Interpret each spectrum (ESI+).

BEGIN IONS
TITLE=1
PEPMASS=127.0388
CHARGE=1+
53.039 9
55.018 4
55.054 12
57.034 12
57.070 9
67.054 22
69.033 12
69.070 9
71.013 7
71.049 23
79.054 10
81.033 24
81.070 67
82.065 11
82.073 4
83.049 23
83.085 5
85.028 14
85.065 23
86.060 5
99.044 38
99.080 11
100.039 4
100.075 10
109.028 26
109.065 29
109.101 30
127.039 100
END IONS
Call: Ion formula probably C6H7O3+. Observed at 0.1 min.
Annotated peaks: 53.039 C4H5+ (loss of C2H2O3) | 55.018 C3H3O+ (loss of C3H4O2) | 55.054 C4H7+ (loss of C2O3) | 57.034 C3H5O+ (loss of C3H2O2) | 69.033 C4H5O+ (loss of C2H2O2) | 71.013 C3H3O2+ (loss of C3H4O) | 71.049 C4H7O+ (loss of C2O2) | 81.033 C5H5O+ (loss of CH2O2) | 83.049 C5H7O+ (loss of CO2) | 85.028 C4H5O2+ (loss of C2H2O) | 99.044 C5H7O2+ (loss of CO) | 109.028 C6H5O2+ (loss of H2O) | 127.039 C6H7O3+ (precursor)

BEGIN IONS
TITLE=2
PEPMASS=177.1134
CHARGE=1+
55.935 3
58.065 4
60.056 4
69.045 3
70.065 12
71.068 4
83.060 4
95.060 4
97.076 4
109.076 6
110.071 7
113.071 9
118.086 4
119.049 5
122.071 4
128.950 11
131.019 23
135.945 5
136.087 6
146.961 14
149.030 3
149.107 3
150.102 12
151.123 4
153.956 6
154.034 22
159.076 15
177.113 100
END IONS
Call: Ion formula probably C9H13N4+. This spectrum alone may not be enough to confirm it. Observed at 0.2 min.

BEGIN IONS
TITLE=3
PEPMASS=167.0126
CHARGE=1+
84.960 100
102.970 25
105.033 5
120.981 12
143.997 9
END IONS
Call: Likely inorganic or metal-containing ion. Observed at 0.2 min.

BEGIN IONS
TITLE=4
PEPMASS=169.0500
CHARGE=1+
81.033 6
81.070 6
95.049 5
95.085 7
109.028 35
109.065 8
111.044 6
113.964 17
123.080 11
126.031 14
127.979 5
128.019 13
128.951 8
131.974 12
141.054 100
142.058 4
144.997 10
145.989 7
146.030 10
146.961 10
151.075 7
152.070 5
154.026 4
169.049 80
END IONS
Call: C8H9O4+; most likely C8H8O4 as [M+H]+. No structure assigned. A better scan would help confirm this. Observed at 0.4 min.
Annotated peaks: 81.033 C5H5O+ (loss of C3H4O3) | 81.070 C6H9+ (loss of C2O4) | 95.049 C6H7O+ (loss of C2H2O3) | 109.028 C6H5O2+ (loss of C2H4O2) | 111.044 C6H7O2+ (loss of C2H2O2) | 126.031 C6H6O3+• | 141.054 C7H9O3+ (loss of CO) | 169.049 C8H9O4+ (precursor)
Ranked candidates for C8H8O4 [M+H]+: (2-hydroxy-4-methoxyphenyl) formate, COc1ccc(OC=O)c(O)c1 0.04 | (4-methoxy-6-oxocyclohexa-1,3-dien-1-yl) formate, COC1=CC=C(OC=O)C(=O)C1 0.03 | 2,6-Dimethoxyquinone, COC1=CC(=O)C=C(OC)C1=O 0.03 | other 0.90

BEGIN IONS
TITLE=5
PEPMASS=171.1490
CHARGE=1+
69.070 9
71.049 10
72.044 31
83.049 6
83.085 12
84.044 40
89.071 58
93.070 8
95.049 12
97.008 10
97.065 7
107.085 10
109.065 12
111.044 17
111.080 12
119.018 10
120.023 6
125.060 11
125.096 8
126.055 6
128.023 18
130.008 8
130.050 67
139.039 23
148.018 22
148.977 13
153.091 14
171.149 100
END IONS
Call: Ion formula probably C9H19N2O+. Observed at 0.4 min.

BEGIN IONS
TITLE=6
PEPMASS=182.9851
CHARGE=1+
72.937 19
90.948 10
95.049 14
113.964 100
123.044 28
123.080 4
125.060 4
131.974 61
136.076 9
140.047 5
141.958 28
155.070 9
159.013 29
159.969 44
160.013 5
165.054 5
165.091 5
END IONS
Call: Reads as iron adduct ion (FeC5H7N2O2+). Observed at 0.4 min.

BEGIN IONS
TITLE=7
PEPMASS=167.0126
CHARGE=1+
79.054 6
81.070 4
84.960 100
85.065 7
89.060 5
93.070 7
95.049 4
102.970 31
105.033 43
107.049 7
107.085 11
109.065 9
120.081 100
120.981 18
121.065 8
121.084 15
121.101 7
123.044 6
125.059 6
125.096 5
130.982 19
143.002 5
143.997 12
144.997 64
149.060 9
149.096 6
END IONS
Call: Likely inorganic or metal-containing ion. A better scan would help confirm this. Observed at 0.4 min.

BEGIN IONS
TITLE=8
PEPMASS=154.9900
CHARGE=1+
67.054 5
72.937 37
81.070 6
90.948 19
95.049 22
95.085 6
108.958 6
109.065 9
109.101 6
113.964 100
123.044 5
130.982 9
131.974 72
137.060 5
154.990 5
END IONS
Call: Reads as iron adduct ion (FeC4H7N2O+). Observed at 0.5 min.

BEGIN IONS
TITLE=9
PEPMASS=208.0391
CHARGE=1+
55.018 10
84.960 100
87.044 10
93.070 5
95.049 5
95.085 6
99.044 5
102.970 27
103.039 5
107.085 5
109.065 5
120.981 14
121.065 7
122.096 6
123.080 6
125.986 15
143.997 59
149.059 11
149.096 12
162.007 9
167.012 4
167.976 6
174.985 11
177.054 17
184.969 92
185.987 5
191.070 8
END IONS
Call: Low-mass fragments fit 87.044 C4H7O2+, 55.018 C3H3O+. Observed at 0.6 min.

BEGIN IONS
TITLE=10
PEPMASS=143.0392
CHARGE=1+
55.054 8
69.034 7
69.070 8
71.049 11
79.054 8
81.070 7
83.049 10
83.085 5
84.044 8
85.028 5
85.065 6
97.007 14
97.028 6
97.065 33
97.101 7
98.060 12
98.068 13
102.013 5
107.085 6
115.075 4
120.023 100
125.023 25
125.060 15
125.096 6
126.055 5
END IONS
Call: Low-mass fragments fit 98.060 C5H8NO+, 97.065 C6H9O+, 84.044 C4H6NO+, 83.049 C5H7O+, 81.070 C6H9+, 79.054 C6H7+, 71.049 C4H7O+, 69.070 C5H9+, 69.034 C4H5O+, 55.054 C4H7+. Observed at 0.6 min.

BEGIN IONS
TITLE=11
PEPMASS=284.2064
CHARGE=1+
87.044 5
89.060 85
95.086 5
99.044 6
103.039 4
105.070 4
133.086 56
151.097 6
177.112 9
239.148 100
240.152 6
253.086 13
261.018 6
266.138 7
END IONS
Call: [M+NH4]+ of C12H26O6; best candidate, uncertain: 3,6,9,12,15-Pentaoxaheptadecan-1-ol, CCOCCOCCOCCOCCOCCO. Class: Organooxygen compounds. Observed at 0.6 min.
Annotated peaks: 87.044 C4H7O2+ | 89.060 C4H9O2+ | 95.086 C7H11+ | 99.044 C5H7O2+ | 103.039 C4H7O3+ | 105.070 C8H9+ | 133.086 C6H13O3+ | 151.097 C6H15O4+ | 239.148 C10H23O6+ (loss of C2H7N)
Ranked candidates for C12H26O6 [M+NH4]+: 3,6,9,12,15-Pentaoxaheptadecan-1-ol, CCOCCOCCOCCOCCOCCO 0.53 | other 0.47

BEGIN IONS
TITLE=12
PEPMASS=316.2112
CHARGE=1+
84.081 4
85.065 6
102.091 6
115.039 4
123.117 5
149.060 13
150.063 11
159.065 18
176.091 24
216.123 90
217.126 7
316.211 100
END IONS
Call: [M+H]+ of C16H29NO5; best candidate, uncertain: COC(=O)CCC(=O)OCCN1C(C)(C)CC(O)CC1(C)C. Observed at 0.6 min.
Annotated peaks: 84.081 C5H10N+ | 85.065 C5H9O+ | 102.091 C5H12NO+ | 115.039 C5H7O3+ | 123.117 C9H15+ | 149.060 C9H9O2+ | 159.065 C7H11O4+ | 176.091 C7H14NO4+ | 216.123 C10H18NO4+ | 316.211 C16H30NO5+ (precursor)
Ranked candidates for C16H29NO5 [M+H]+: COC(=O)CCC(=O)OCCN1C(C)(C)CC(O)CC1(C)C 0.64 | C=C(CC(=O)OC)OOCCN1C(C)(C)CC(O)CC1(C)C 0.06 | COC(=O)CCC(=O)OCCN1C(C)(C)CCC(O)C1(C)C 0.03 | other 0.27

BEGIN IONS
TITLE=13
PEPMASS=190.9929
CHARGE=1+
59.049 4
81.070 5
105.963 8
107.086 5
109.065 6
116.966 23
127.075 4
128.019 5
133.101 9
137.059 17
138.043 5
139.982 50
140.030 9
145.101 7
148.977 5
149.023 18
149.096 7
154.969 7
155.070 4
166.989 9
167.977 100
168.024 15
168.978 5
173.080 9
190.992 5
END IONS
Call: Likely inorganic or metal-containing ion. Observed at 0.7 min.

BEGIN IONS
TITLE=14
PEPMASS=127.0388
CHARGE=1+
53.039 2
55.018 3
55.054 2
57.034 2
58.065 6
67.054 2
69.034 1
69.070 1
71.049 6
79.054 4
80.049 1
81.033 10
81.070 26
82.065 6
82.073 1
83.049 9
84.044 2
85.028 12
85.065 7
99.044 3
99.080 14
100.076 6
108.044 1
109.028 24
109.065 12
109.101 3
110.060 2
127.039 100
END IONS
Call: The ion is C6H7O3+. Observed at 0.7 min.

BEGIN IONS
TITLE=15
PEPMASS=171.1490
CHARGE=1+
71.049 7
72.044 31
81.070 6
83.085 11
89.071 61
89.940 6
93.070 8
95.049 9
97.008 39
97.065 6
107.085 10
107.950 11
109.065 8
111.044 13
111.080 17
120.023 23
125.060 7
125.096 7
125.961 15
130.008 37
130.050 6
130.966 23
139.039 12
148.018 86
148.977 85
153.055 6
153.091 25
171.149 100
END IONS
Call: The ion is C9H19N2O+. A better scan would help confirm this. Much of the strong signal is not assigned to this ion. Observed at 0.8 min.

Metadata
Source given for the study: built environment
MS platform: Q Exactive
Method: C18 positive ESI Q Exactive Plus
Extract: 50% ethanol
Data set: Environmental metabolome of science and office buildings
